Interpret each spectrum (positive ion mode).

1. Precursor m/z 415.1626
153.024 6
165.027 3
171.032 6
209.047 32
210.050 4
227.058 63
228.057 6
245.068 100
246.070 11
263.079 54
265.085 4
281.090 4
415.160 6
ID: [M+H]+ of C22H23NO7; a weak lead is Noscapine, COc1ccc2c(c1OC)C(=O)OC2C1c2c(cc3c(c2OC)OCO3)CCN1C or something close to it. What was isolated is the M+1 isotope of that ion. Estimated probability 0.54. It comes off at 267 s.

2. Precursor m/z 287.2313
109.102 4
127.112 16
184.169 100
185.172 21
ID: Likely carboxymethyl-dimethyl-[3-(octanoylamino)propyl]azanium, CCCCCCCC(=O)NCCC[N+](C)(C)CC(=O)[O-] (C15H30N2O3, [M+H]+). Estimated probability 0.82. It comes off at 275 s.
Structure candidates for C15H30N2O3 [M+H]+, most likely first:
- 0.82 carboxymethyl-dimethyl-[3-(octanoylamino)propyl]azanium, CCCCCCCC(=O)NCCC[N+](C)(C)CC(=O)[O-]
- 0.18 not listed
Peaks:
- 184.169 C11H22NO+ (*CCCNC(=O)CCCCCCC)
- 127.112 C8H15O+ (*C(=O)CCCCCCC)

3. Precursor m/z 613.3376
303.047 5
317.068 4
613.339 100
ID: [M+Na]+ of C26H54O14; best candidate, uncertain: HO-PEG13-OH, OCCOCCOCCOCCOCCOCCOCCOCCOCCOCCOCCOCCOCCO. Another ion of the same compound would help confirm this. Estimated probability 0.67. It comes off at 251 s.

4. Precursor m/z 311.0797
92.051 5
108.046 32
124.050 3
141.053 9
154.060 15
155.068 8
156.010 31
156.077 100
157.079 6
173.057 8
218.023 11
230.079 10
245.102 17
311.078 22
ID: Likely Sulfadimethoxine, COc1cc(NS(=O)(=O)c2ccc(N)cc2)nc(OC)n1 (C12H14N4O4S, [M+H]+). Estimated probability 0.78. It comes off at 291 s.
Structure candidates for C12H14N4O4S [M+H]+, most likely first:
- 0.78 Sulfadimethoxine, COc1cc(NS(=O)(=O)c2ccc(N)cc2)nc(OC)n1
- 0.09 sulphamoprine, COc1cc(OC)nc(NS(=O)(=O)c2ccc(N)cc2)n1
- 0.05 Sulfadoxine, COc1ncnc(NS(=O)(=O)c2ccc(N)cc2)c1OC
- 0.08 not listed
Peaks:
- 311.078 C12H15N4O4S+ precursor
- 245.102 C12H13N4O2+ (loss of H2O2S)
- 218.023 C6H8N3O4S+ (*S(=O)(=O)Nc1cc(OC)nc(OC)n1)
- 173.057 C6H9N2O4+ (loss of C6H6N2S)
- 156.077 C6H10N3O2+ (*Nc1cc(OC)nc(OC)n1)
- 156.010 C6H6NO2S+ (*S(=O)(=O)c1ccc(N)cc1)
- 154.060 C6H8N3O2+ (*Nc1cc(OC)nc(OC)n1)
- 108.046 C6H6NO+
- 92.051 C3H10NS+

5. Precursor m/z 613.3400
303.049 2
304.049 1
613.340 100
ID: Composition C26H54NaO14+; not identified further. Another ion of the same compound would help confirm this. It comes off at 248 s.

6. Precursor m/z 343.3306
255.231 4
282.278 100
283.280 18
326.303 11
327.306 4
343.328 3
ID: Likely formula C20H42N2O2 ([M+H]+, ion C20H43N2O2+). Estimated probability 0.99. It comes off at 458 s.
Structure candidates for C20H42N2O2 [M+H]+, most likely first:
- 0.30 N-[2-(2-hydroxyethylamino)ethyl]hexadecanamide, CCCCCCCCCCCCCCCC(=O)NCCNCCO
- 0.09 CCCCCCCCCCCCCCCC(=O)N(CCN)CCO (in silico)
- 0.61 not listed
Peaks:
- 343.328 C20H43N2O2+ precursor
- 326.303 C20H40NO2+ (loss of NH3)
- 282.278 C18H36NO+ (loss of C2H7NO)

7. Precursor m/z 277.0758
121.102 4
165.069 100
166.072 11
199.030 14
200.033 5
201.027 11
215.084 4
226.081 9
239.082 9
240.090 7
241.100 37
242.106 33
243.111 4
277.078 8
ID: Likely (2-Chlorophenyl)diphenylmethanol, OC(c1ccccc1)(c1ccccc1)c1ccccc1Cl (C19H15ClO, [M+H-H2O]+). Estimated probability 0.76. It comes off at 354 s.
Structure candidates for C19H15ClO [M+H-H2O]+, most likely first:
- 0.76 (2-Chlorophenyl)diphenylmethanol, OC(c1ccccc1)(c1ccccc1)c1ccccc1Cl
- 0.24 not listed
Peaks:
- 277.078 C19H14Cl+ precursor
- 241.100 C19H13+ (loss of HCl)
- 199.030 C13H8Cl+ (loss of C6H6)
- 165.069 C13H9+ (loss of C6H5Cl)

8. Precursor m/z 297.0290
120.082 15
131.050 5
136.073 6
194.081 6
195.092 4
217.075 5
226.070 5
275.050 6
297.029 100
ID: Ion formula probably C13H10N2NaO3S+. A better scan would help confirm this. It comes off at 195 s.

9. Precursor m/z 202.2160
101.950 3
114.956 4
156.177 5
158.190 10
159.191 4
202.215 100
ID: Ion formula probably C12H28NO+. It comes off at 280 s.

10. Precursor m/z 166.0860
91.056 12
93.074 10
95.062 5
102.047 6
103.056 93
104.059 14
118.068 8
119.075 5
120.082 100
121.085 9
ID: [M+H]+ of C9H11NO2; a weak lead is Phenylalanine, NC(Cc1ccccc1)C(=O)O or something close to it. Estimated probability 0.53. It comes off at 65 s.
Structure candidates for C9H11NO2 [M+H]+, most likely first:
- 0.36 Phenylalanine, NC(Cc1ccccc1)C(=O)O
- 0.64 not listed
Peaks:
- 120.082 C8H10N+ (loss of CH2O2)
- 103.056 C8H7+ (loss of CH5NO2)

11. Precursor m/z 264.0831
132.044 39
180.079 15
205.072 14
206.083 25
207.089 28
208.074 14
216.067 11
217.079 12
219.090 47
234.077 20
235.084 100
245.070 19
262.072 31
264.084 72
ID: Reads as calcium adduct ion (CaC11H18N3S+). Estimated probability 0.65. It comes off at 395 s.

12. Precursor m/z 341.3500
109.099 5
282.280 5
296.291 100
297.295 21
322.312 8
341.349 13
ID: Ion formula probably C21H45N2O+. Estimated probability 0.63. It comes off at 476 s.
Structure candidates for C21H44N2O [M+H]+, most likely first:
- 0.18 N-[3-(dimethylamino)propyl]hexadecanamide, CCCCCCCCCCCCCCCC(=O)NCCCN(C)C
- 0.05 N-[2-(dimethylamino)ethyl]heptadecanamide, CCCCCCCCCCCCCCCCC(=O)NCCN(C)C
- 0.04 N-[2-(dimethylamino)ethyl]-N-methylhexadecanamide, CCCCCCCCCCCCCCCC(=O)N(C)CCN(C)C
- 0.73 not listed
Peaks:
- 341.349 C21H45N2O+ precursor
- 296.291 C19H38NO+ (loss of C2H7N)
- 282.280 C18H36NO+ (loss of C3H9N)

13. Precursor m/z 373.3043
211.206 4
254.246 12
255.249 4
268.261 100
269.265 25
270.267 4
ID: [M+H]+ of C20H40N2O4; probably CCCCCCCCCCCCCC(=O)NCCN(CCO)CC(=O)O or a near isomer. A better scan would help confirm this. Estimated probability 0.74. It comes off at 421 s.
Structure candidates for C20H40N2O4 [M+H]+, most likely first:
- 0.74 CCCCCCCCCCCCCC(=O)NCCN(CCO)CC(=O)O
- 0.26 not listed
Peaks:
- 268.261 C17H34NO+ (loss of C3H7NO3)
- 254.246 C16H32NO+ (loss of C4H9NO3)

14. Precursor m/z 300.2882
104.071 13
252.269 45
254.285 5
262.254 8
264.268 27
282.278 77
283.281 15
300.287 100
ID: Ion formula probably C18H38NO2+. A better scan would help confirm this. Estimated probability 0.90. It comes off at 445 s.
Peaks:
- 300.287 C18H38NO2+ precursor
- 282.278 C18H36NO+ (loss of H2O)
- 264.268 C18H34N+ (loss of 2 H2O)
- 254.285 C17H36N+ (loss of CH2O2)
- 252.269 C17H34N+ (loss of CH4O2)
- 104.071 C4H10NO2+ (loss of C14H28)

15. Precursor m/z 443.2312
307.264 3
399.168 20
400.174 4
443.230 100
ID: Composition C28H31N2O3+; not identified further. A better scan would help confirm this. Estimated probability 0.98. It comes off at 413 s.
Peaks:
- 443.230 C28H31N2O3+ precursor
- 399.168 C25H23N2O3+ (loss of C3H8)

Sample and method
Study organism: Homo sapiens
MS platform: maXis
This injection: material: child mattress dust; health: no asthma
Title: Mattress Dust
Tags: asthma
